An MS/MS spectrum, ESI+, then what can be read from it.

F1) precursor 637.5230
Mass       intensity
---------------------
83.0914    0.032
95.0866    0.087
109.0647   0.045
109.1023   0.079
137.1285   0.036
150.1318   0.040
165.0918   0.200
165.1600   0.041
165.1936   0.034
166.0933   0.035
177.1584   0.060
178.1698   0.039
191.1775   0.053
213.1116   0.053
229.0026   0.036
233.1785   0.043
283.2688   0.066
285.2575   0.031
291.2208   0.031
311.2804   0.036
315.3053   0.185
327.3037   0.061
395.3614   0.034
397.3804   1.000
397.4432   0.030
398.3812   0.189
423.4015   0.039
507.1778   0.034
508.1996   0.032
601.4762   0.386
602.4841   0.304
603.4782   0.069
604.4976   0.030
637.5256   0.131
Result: Precursor loses H2O + NH3 to 602.4841. Small ions: 109.1023 C8H13+, 95.0866 C7H11+. Retention 19.6 min.

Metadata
Source given for the study: eudicotyledons
MS platform: Maxis II q-TOF
Preparation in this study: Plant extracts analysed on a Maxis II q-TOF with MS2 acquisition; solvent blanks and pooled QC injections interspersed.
Data set: Various plant parts
